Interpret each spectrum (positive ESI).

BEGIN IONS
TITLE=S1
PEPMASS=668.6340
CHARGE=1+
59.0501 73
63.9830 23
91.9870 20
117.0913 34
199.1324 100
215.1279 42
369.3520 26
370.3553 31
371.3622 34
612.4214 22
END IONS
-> Best ion formula, uncertain: C45H82NO2+. Some main peaks are unassigned, so the spectrum may be mixed. Retention 22.9 min. Collision energy 20.

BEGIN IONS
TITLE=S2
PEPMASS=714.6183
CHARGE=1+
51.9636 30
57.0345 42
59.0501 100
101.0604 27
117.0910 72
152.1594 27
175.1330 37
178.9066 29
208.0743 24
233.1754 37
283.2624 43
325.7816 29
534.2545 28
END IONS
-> Best ion formula, uncertain: C47H81NNaO2+. This ion alone may not settle the call. Retention 22.9 min. Collision energy 20.
Assigned peaks: 57.0345 C3H5O+; 59.0501 C3H7O+; 101.0604 C5H9O2+; 117.0910 C6H13O2+; 283.2624 C18H35O2+

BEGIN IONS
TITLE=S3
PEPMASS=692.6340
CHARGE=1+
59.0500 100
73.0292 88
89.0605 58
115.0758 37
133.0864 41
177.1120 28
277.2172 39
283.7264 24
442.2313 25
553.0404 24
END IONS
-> Ion C47H82NO2+, likely [M+NH4]+ of C47H78O2; structure open. Retention 22.9 min. Collision energy 20.
Assigned peaks: 59.0500 C3H7O+; 73.0292 C3H5O2+; 115.0758 C6H11O2+; 277.2172 C18H29O2+

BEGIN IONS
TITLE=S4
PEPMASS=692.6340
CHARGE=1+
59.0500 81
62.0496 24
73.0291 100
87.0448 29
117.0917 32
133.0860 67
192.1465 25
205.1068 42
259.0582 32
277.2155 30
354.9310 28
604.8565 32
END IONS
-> Best ion formula, uncertain: C47H82NO2+. Retention 22.9 min. Collision energy 20.
Assigned peaks: 59.0500 C3H7O+; 73.0291 C3H5O2+; 87.0448 C4H7O2+; 117.0917 C6H13O2+; 277.2155 C18H29O2+

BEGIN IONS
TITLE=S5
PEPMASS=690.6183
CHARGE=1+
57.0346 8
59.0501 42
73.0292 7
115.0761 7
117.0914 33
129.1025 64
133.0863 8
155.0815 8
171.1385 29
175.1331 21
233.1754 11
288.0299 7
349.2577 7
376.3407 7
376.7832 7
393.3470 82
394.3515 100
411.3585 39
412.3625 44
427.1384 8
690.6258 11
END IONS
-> Best ion formula, uncertain: C45H81NNaO2+. This ion alone may not settle the call. Retention 22.9 min. Collision energy 20.
Assigned peaks: 57.0346 C3H5O+; 59.0501 C3H7O+; 73.0292 C3H5O2+; 115.0761 C6H11O2+; 117.0914 C6H13O2+; 171.1385 C10H19O2+

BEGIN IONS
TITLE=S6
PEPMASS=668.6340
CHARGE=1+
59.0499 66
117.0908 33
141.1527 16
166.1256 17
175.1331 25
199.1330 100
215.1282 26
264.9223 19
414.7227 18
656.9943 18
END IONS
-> Best ion formula, uncertain: C45H82NO2+. A better scan would help confirm this. Some main peaks are unassigned, so the spectrum may be mixed. Retention 22.9 min. Collision energy 20.

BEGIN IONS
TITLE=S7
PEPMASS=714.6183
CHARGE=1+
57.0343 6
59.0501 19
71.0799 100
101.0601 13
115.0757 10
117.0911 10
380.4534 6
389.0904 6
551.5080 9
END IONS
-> Best ion formula, uncertain: C47H81NNaO2+. This ion alone may not settle the call. Some main peaks are unassigned, so the spectrum may be mixed. Retention 22.9 min. Collision energy 20.

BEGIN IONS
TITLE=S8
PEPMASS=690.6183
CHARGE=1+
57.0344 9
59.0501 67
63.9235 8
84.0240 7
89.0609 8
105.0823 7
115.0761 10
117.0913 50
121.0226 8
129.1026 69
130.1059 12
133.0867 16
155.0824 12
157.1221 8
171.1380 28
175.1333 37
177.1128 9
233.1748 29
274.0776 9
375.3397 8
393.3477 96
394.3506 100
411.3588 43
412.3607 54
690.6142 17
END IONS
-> Best ion formula, uncertain: C45H81NNaO2+. This ion alone may not settle the call. Retention 22.9 min. Collision energy 20.
Assigned peaks: 57.0344 C3H5O+; 59.0501 C3H7O+; 115.0761 C6H11O2+; 117.0913 C6H13O2+; 157.1221 C9H17O2+; 171.1380 C10H19O2+; 394.3506 C28H44N+; 412.3607 C28H46NO+; 690.6142 precursor

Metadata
Organism or sample type: Homo sapiens
Instrument: Thermo Q Exactive Plus Orbitrap
Sample metadata: material: adipose tissue; clinical group: lean; depot location: Visceral
Dataset: AdipoAtlas: A Reference Lipidome for Human White Adipose Tissue
